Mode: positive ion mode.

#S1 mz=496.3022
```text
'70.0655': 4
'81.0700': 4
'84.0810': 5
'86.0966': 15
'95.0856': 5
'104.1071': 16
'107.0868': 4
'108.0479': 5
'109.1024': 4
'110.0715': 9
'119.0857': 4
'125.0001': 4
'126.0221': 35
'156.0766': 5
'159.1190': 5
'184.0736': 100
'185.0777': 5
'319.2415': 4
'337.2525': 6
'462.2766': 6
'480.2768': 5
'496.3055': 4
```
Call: Ion C23H47NO8P+, likely [M+H]+ of C23H46NO8P; structure open. (p = 0.93). Observed at 3.4 min.
Peak formulas, by exact mass: m/z 496.3055 C23H47NO8P+ precursor | m/z 184.0736 C5H15NO4P+ | m/z 125.0001 C2H6O4P+ | m/z 104.1071 C5H14NO+ | m/z 95.0856 C7H11+ | m/z 86.0966 C5H12N+ | m/z 84.0810 C5H10N+ | m/z 70.0655 C4H8N+

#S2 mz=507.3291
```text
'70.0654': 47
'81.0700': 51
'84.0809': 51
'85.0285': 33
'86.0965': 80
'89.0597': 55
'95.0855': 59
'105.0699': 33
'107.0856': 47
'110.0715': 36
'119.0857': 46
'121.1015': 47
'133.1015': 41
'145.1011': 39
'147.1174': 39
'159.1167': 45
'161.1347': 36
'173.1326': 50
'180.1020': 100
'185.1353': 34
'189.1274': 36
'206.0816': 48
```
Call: Small ions: 173.1326 C13H17+, 159.1167 C12H15+, 147.1174 C11H15+, 145.1011 C11H13+, 133.1015 C10H13+, 119.0857 C9H11+, 107.0856 C8H11+, 105.0699 C8H9+, 95.0855 C7H11+, 89.0597 C4H9O2+, 86.0965 C5H12N+, 85.0285 C4H5O2+, 84.0809 C5H10N+, 81.0700 C6H9+, 70.0654 C4H8N+. Commonly read as 89.0597 (polyethylene glycol unit), 86.0965 (leucine or isoleucine immonium), 84.0809 (lysine or pipecolate immonium), though other structures fit. No formula scored well. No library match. Observed at 3.4 min.

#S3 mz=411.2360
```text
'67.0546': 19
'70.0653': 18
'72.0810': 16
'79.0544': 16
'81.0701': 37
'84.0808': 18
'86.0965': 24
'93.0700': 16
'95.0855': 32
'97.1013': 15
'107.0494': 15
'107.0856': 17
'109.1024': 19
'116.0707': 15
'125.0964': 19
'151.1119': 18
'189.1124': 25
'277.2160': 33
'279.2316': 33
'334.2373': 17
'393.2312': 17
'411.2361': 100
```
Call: Small ions: 116.0707 C5H10NO2+, 109.1024 C8H13+, 107.0856 C8H11+, 97.1013 C7H13+, 95.0855 C7H11+, 93.0700 C7H9+, 86.0965 C5H12N+, 84.0808 C5H10N+, 81.0701 C6H9+, 79.0544 C6H7+, 72.0810 C4H10N+, 70.0653 C4H8N+, 67.0546 C5H7+. Commonly read as 86.0965 (leucine or isoleucine immonium), 84.0808 (lysine or pipecolate immonium), 70.0653 (proline immonium), though other structures fit. No formula scored well. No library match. Observed at 3.4 min.

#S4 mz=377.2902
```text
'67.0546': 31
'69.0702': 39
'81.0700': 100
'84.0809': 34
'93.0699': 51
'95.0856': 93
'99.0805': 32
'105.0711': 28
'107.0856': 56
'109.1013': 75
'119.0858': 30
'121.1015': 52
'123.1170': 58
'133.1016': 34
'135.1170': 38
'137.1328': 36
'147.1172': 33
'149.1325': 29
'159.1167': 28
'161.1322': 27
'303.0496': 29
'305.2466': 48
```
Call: Small ions: 159.1167 C12H15+, 149.1325 C11H17+, 147.1172 C11H15+, 137.1328 C10H17+, 135.1170 C10H15+, 133.1016 C10H13+, 123.1170 C9H15+, 119.0858 C9H11+, 109.1013 C8H13+, 107.0856 C8H11+, 105.0711 C8H9+, 95.0856 C7H11+, 93.0699 C7H9+, 84.0809 C5H10N+, 81.0700 C6H9+, 69.0702 C5H9+, 67.0546 C5H7+. Commonly read as 84.0809 (lysine or pipecolate immonium), though other structures fit. No formula scored well. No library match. Observed at 3.4 min.

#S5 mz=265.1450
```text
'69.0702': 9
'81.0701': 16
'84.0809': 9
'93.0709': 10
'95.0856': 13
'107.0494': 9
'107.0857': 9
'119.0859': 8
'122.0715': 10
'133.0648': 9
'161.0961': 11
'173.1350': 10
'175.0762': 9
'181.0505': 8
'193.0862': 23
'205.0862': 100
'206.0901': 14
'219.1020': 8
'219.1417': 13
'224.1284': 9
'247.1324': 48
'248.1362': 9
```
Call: Tentative composition C15H21O4+. (p = 0.88). Observed at 3.4 min.
Peak formulas, by exact mass: m/z 247.1324 C15H19O3+ (loss of H2O) | m/z 219.1020 C13H15O3+ (loss of C2H6O) | m/z 205.0862 C12H13O3+ (loss of C3H8O) | m/z 193.0862 C11H13O3+ (loss of C4H8O) | m/z 181.0505 C9H9O4+ (loss of C6H12) | m/z 175.0762 C11H11O2+ (loss of C4H10O2) | m/z 161.0961 C11H13O+ | m/z 133.0648 C9H9O+ | m/z 119.0859 C9H11+ | m/z 107.0857 C8H11+ | m/z 107.0494 C7H7O+ | m/z 95.0856 C7H11+ | m/z 93.0709 C7H9+ | m/z 81.0701 C6H9+ | m/z 69.0702 C5H9+

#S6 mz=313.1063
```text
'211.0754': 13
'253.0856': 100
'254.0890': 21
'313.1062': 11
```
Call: Tentative composition C18H17O5+. (p = 0.63). Observed at 3.4 min.
Peak formulas, by exact mass: m/z 313.1062 C18H17O5+ precursor | m/z 253.0856 C16H13O3+ (loss of C2H4O2) | m/z 211.0754 C14H11O2+
Chance of each structure for C18H16O5 [M+H]+: Combretastatin D-1, O=C1CCc2ccc(O)c(c2)Oc2ccc(cc2)C2OC2CO1: 26% | O=C1CCc2ccc(O)c(c2)Oc2cccc(c2)C2OC2CO1: 4% | something else: 70%

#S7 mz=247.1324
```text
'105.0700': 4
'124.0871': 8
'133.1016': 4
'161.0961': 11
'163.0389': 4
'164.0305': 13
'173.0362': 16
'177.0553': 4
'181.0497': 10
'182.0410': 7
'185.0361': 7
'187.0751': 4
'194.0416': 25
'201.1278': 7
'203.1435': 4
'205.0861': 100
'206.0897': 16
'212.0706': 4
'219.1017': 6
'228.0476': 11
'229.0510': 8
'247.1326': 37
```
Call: Tentative composition C15H19O3+. (p = 0.69). Observed at 3.4 min.
Peak formulas, by exact mass: m/z 247.1326 C15H19O3+ precursor | m/z 219.1017 C13H15O3+ (loss of C2H4) | m/z 205.0861 C12H13O3+ (loss of C3H6) | m/z 201.1278 C14H17O+ (loss of CH2O2) | m/z 187.0751 C12H11O2+ (loss of C3H8O) | m/z 163.0389 C9H7O3+ (loss of C6H12) | m/z 161.0961 C11H13O+ (loss of C4H6O2) | m/z 133.1016 C10H13+

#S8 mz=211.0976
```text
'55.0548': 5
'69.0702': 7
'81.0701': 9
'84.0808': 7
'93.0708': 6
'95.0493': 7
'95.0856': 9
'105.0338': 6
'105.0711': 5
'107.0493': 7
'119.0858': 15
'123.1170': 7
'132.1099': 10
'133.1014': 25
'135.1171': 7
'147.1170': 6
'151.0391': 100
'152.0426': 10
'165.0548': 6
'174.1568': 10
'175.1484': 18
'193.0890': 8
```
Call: Ion C11H15O4+, likely [M+H]+ of C11H14O4; structure open. (p = 0.76). Observed at 3.4 min.
Peak formulas, by exact mass: m/z 165.0548 C9H9O3+ (loss of C2H6O) | m/z 151.0391 C8H7O3+ (loss of C3H8O) | m/z 133.1014 C10H13+ (loss of CH2O4) | m/z 123.1170 C9H15+ (loss of C2O4) | m/z 119.0858 C9H11+ (loss of C2H4O4) | m/z 107.0493 C7H7O+ | m/z 105.0711 C8H9+ | m/z 105.0338 C7H5O+ | m/z 95.0856 C7H11+ | m/z 95.0493 C6H7O+ | m/z 93.0708 C7H9+ | m/z 81.0701 C6H9+ | m/z 69.0702 C5H9+ | m/z 55.0548 C4H7+

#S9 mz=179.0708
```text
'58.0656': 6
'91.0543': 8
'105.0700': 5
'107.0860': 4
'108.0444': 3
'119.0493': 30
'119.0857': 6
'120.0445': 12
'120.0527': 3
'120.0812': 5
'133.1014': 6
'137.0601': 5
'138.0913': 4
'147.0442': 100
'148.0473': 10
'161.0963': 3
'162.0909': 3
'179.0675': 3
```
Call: [M+H]+ of C10H10O3; best candidate, uncertain: Methyl 4-hydroxycinnamate, COC(=O)C=Cc1ccc(O)cc1. (p = 0.63). Observed at 3.4 min.
Peak formulas, by exact mass: m/z 147.0442 C9H7O2+ (loss of CH4O) | m/z 137.0601 C8H9O2+ (loss of C2H2O) | m/z 119.0493 C8H7O+ (loss of C2H4O2) | m/z 105.0700 C8H9+ (loss of C2H2O3) | m/z 91.0543 C7H7+ (loss of C3H4O3)
Chance of each structure for C10H10O3 [M+H]+: Methyl 4-hydroxycinnamate, COC(=O)C=Cc1ccc(O)cc1: 63% | methyl (2E)-3-(3-hydroxyphenyl)acrylate, COC(=O)C=Cc1cccc(O)c1: 4% | something else: 33%

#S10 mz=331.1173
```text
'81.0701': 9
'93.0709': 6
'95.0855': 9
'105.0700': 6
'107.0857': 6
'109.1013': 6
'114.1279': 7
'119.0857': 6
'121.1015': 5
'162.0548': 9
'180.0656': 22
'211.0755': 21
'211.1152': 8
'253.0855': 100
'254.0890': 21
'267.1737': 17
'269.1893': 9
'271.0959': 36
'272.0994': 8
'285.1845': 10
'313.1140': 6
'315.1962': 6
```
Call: Tentative composition C18H19O6+. (p = 0.61). Observed at 3.4 min.
Peak formulas, by exact mass: m/z 271.0959 C16H15O4+ (loss of C2H4O2) | m/z 253.0855 C16H13O3+ (loss of C2H6O3) | m/z 211.0755 C14H11O2+ | m/z 119.0857 C9H11+ | m/z 109.1013 C8H13+ | m/z 107.0857 C8H11+ | m/z 105.0700 C8H9+ | m/z 95.0855 C7H11+ | m/z 93.0709 C7H9+ | m/z 81.0701 C6H9+
Chance of each structure for C18H18O6 [M+H]+: O=C(O)CCc1ccc(O)c(-c2cc(CCC(=O)O)ccc2O)c1: 39% | O=C(O)CCc1ccc(Oc2cc(CCC(=O)O)ccc2O)cc1: 4% | CC(=O)Oc1ccccc1C(O)C(O)c1ccccc1OC(C)=O: 3% | something else: 54%

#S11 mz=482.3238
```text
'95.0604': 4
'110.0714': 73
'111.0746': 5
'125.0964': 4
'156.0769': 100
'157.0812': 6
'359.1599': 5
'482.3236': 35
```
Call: Formula candidates: C25H44N3O6+ (score 0.22, explains 86%); C30H44NO4+ (score 0.19, explains 82%). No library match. Observed at 3.5 min.

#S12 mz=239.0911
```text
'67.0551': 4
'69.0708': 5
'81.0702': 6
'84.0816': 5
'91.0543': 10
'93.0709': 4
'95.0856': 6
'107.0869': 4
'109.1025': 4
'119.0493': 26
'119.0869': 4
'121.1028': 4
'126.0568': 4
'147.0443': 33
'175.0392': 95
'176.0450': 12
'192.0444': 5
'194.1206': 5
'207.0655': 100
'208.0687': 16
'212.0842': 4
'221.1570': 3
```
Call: Likely Methyl sinapate, COC(=O)C=Cc1cc(OC)c(O)c(OC)c1 (C12H14O5, [M+H]+). (p = 0.74). Observed at 3.5 min.
Peak formulas, by exact mass: m/z 207.0655 C11H11O4+ (loss of CH4O) | m/z 175.0392 C10H7O3+ (loss of C2H8O2) | m/z 147.0443 C9H7O2+ coumaroyl acylium | m/z 119.0493 C8H7O+ | m/z 107.0869 C8H11+ | m/z 95.0856 C7H11+ | m/z 91.0543 C7H7+ benzyl/tropylium | m/z 81.0702 C6H9+ | m/z 69.0708 C5H9+
Chance of each structure for C12H14O5 [M+H]+: Methyl sinapate, COC(=O)C=Cc1cc(OC)c(O)c(OC)c1: 74% | methyl 5-hydroxy-4-methoxy-2-(1-methoxyethenyl)benzoate, C=C(OC)c1cc(OC)c(O)cc1C(=O)OC: 7% | something else: 19%

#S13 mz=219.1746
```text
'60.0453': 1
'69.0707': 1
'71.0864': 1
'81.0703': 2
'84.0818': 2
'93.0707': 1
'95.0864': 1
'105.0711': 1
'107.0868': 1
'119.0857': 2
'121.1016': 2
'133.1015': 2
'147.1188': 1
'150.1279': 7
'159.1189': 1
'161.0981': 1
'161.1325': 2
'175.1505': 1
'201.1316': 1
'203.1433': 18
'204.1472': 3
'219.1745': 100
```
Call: Ion C15H23O+, likely [M+H]+ of C15H22O; structure open. (p = 0.85). Observed at 3.5 min.
Peak formulas, by exact mass: m/z 219.1745 C15H23O+ precursor | m/z 203.1433 C14H19O+ (loss of CH4) | m/z 161.1325 C12H17+ (loss of C3H6O) | m/z 133.1015 C10H13+ (loss of C5H10O) | m/z 119.0857 C9H11+ | m/z 107.0868 C8H11+ | m/z 105.0711 C8H9+ | m/z 95.0864 C7H11+ | m/z 93.0707 C7H9+ | m/z 81.0703 C6H9+ | m/z 71.0864 C5H11+ | m/z 69.0707 C5H9+
Chance of each structure for C15H22O [M+H]+: 3,5-Di-tert-butylbenzaldehyde, CC(C)(C)c1cc(C=O)cc(C(C)(C)C)c1: 23% | something else: 77%

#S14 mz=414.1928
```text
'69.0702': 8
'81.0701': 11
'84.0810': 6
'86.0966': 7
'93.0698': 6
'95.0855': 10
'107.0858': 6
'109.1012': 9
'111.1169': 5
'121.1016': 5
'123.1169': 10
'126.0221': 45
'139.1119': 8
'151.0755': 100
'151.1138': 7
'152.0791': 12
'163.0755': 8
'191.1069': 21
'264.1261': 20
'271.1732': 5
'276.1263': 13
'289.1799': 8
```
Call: Ion C20H32NO6S+, likely [M+H]+ of C20H31NO6S; structure open. A better scan would help confirm this. (p = 0.87). Observed at 3.5 min.
Peak formulas, by exact mass: m/z 289.1799 C18H25O3+ | m/z 276.1263 C12H22NO4S+ | m/z 271.1732 C15H27O2S+ | m/z 264.1261 C11H22NO4S+ | m/z 191.1069 C12H15O2+ | m/z 163.0755 C10H11O2+ | m/z 151.0755 C9H11O2+ | m/z 139.1119 C9H15O+ | m/z 126.0221 C2H8NO3S+ | m/z 123.1169 C9H15+ | m/z 111.1169 C8H15+ | m/z 109.1012 C8H13+ | m/z 107.0858 C8H11+ | m/z 95.0855 C7H11+ | m/z 93.0698 C7H9+ | m/z 86.0966 C5H12N+ | m/z 84.0810 C5H10N+ | m/z 81.0701 C6H9+ | m/z 69.0702 C5H9+
Chance of each structure for C20H31NO6S [M+H]+: Cc1c(O)cc2c(c1C)OC(C)(CCCC(C)C(=O)NCCS(=O)(=O)O)CC2 (in silico): 15% | something else: 85%

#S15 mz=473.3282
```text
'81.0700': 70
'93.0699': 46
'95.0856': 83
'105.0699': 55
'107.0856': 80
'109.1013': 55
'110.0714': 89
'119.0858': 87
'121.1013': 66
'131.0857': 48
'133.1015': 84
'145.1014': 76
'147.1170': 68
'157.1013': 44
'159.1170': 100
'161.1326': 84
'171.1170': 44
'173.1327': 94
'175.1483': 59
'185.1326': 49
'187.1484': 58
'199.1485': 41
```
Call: Small ions: 173.1327 C13H17+, 171.1170 C13H15+, 161.1326 C12H17+, 159.1170 C12H15+, 157.1013 C12H13+, 147.1170 C11H15+, 145.1014 C11H13+, 133.1015 C10H13+, 131.0857 C10H11+, 119.0858 C9H11+, 109.1013 C8H13+, 107.0856 C8H11+, 105.0699 C8H9+, 95.0856 C7H11+, 93.0699 C7H9+, 81.0700 C6H9+. No formula scored well. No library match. Observed at 3.5 min.

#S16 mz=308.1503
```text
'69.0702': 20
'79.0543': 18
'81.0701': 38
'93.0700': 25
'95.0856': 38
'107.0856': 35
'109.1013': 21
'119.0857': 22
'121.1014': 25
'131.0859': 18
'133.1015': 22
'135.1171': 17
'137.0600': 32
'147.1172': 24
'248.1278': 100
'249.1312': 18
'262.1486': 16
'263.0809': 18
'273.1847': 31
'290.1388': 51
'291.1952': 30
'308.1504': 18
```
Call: Tentative composition C16H22NO5+. (p = 0.78). Observed at 3.6 min.
Peak formulas, by exact mass: m/z 308.1504 C16H22NO5+ precursor | m/z 290.1388 C16H20NO4+ (loss of H2O) | m/z 248.1278 C14H18NO3+ (loss of C2H4O2) | m/z 147.1172 C11H15+ | m/z 137.0600 C8H9O2+ | m/z 135.1171 C10H15+ | m/z 133.1015 C10H13+ | m/z 131.0859 C10H11+ | m/z 119.0857 C9H11+ | m/z 109.1013 C8H13+ | m/z 107.0856 C8H11+ | m/z 95.0856 C7H11+ | m/z 93.0700 C7H9+ | m/z 81.0701 C6H9+ | m/z 79.0543 C6H7+ | m/z 69.0702 C5H9+

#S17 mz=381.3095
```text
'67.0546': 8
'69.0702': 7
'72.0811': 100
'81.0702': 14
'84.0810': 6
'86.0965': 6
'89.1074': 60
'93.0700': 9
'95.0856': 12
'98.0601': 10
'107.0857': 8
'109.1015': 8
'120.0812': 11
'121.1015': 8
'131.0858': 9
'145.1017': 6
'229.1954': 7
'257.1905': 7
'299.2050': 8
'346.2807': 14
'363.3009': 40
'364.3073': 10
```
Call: Ion C22H41N2O3+, likely [M+H]+ of C22H40N2O3; structure open. (p = 0.80). Observed at 3.6 min.
Peak formulas, by exact mass: m/z 363.3009 C22H39N2O2+ (loss of H2O) | m/z 145.1017 C11H13+ | m/z 131.0858 C10H11+ | m/z 120.0812 C8H10N+ | m/z 109.1015 C8H13+ | m/z 107.0857 C8H11+ | m/z 98.0601 C5H8NO+ | m/z 95.0856 C7H11+ | m/z 93.0700 C7H9+ | m/z 89.1074 C4H13N2+ | m/z 86.0965 C5H12N+ | m/z 84.0810 C5H10N+ | m/z 81.0702 C6H9+ | m/z 72.0811 C4H10N+ | m/z 69.0702 C5H9+ | m/z 67.0546 C5H7+
Chance of each structure for C22H40N2O3 [M+H]+: CCCCCC(O)C=CC1CCC(=O)C1CCCCC(=O)NCCCCN (in silico): 11% | something else: 89%

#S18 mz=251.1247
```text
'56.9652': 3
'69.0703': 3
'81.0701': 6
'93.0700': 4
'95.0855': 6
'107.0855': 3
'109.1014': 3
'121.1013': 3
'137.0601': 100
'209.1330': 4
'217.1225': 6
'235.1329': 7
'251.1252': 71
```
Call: Tentative composition C12H20NaO4+. (p = 0.78). Observed at 3.6 min.
Peak formulas, by exact mass: m/z 251.1252 C12H20NaO4+ precursor | m/z 137.0601 C8H9O2+ | m/z 95.0855 C7H11+ | m/z 93.0700 C7H9+ | m/z 81.0701 C6H9+

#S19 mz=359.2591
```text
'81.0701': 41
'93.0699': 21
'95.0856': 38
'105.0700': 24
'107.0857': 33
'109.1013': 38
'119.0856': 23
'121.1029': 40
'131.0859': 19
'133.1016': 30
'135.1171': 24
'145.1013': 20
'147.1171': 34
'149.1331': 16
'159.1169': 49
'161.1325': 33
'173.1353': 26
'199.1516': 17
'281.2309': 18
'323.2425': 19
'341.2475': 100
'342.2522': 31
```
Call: Neutral losses: H2O to 341.2475. Small ions: 161.1325 C12H17+, 159.1169 C12H15+, 149.1331 C11H17+, 147.1171 C11H15+, 145.1013 C11H13+, 135.1171 C10H15+, 133.1016 C10H13+, 131.0859 C10H11+, 119.0856 C9H11+, 109.1013 C8H13+, 107.0857 C8H11+, 105.0700 C8H9+, 95.0856 C7H11+, 93.0699 C7H9+, 81.0701 C6H9+. No formula scored well. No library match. Observed at 3.6 min.

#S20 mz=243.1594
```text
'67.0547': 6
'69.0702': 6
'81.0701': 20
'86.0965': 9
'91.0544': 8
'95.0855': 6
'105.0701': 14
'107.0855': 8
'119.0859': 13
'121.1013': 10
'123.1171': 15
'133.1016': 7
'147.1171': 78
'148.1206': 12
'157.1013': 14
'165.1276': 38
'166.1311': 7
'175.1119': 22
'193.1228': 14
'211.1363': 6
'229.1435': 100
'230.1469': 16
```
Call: Tentatively the lipid FA 12:2;O2 methyl ester (C13H22O4, [M+H]+). (p = 0.54). Observed at 3.6 min.
Peak formulas, by exact mass: m/z 229.1435 C12H21O4+ (loss of CH2) | m/z 193.1228 C12H17O2+ (loss of CH6O2) | m/z 175.1119 C12H15O+ (loss of CH8O3) | m/z 165.1276 C11H17O+ (loss of C2H6O3) | m/z 157.1013 C12H13+ (loss of CH10O4) | m/z 147.1171 C11H15+ (loss of C2H8O4) | m/z 133.1016 C10H13+ | m/z 123.1171 C9H15+ | m/z 119.0859 C9H11+ | m/z 107.0855 C8H11+ | m/z 105.0701 C8H9+ | m/z 95.0855 C7H11+ | m/z 91.0544 C7H7+ | m/z 81.0701 C6H9+ | m/z 69.0702 C5H9+ | m/z 67.0547 C5H7+

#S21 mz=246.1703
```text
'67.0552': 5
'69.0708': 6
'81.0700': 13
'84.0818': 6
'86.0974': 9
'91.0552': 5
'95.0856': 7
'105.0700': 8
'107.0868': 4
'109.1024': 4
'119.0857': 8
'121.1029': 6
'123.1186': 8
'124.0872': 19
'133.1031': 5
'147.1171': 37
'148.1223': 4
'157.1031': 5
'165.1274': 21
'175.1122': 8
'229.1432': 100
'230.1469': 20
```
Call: Tentatively the lipid FA 12:2;O2 (C12H20O4, [M+NH4]+). (p = 0.57). Observed at 3.6 min.
Peak formulas, by exact mass: m/z 229.1432 C12H21O4+ (loss of NH3) | m/z 175.1122 C12H15O+ (loss of H9NO3) | m/z 165.1274 C11H17O+ (loss of CH7NO3) | m/z 147.1171 C11H15+ (loss of CH9NO4) | m/z 119.0857 C9H11+ | m/z 109.1024 C8H13+ | m/z 107.0868 C8H11+ | m/z 105.0700 C8H9+ | m/z 95.0856 C7H11+ | m/z 91.0552 C7H7+ | m/z 81.0700 C6H9+ | m/z 69.0708 C5H9+ | m/z 67.0552 C5H7+

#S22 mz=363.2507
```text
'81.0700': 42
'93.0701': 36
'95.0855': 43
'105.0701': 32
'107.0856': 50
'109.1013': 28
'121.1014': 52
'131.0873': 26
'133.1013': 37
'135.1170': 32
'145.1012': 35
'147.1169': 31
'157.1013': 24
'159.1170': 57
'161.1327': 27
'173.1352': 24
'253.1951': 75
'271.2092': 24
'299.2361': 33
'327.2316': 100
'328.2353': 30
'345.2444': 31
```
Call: Neutral losses: 2 H2O to 327.2316, CH2O2 + H2O to 299.2361. Small ions: 161.1327 C12H17+, 159.1170 C12H15+, 157.1013 C12H13+, 147.1169 C11H15+, 145.1012 C11H13+, 135.1170 C10H15+, 133.1013 C10H13+, 109.1013 C8H13+, 107.0856 C8H11+, 105.0701 C8H9+, 95.0855 C7H11+, 93.0701 C7H9+, 81.0700 C6H9+. No formula scored well. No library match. Observed at 3.6 min.

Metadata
Species: Mus musculus
Mass spectrometer: Q-Exactive
Preparation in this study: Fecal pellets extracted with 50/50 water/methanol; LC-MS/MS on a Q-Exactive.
Sample: setting: In chamber; medium: high-fat diet; dose: 4 weeks; extract: 50/50 water/methanol; treatment: intermittent hypoxia (IHH); genotype: LDLR knockout; material: feces; latitude and longitude as deposited: 32.84 N, 117.26 W; cage: 10; time: collection 1
Title: Mouse Fecal Metabolites
MassIVE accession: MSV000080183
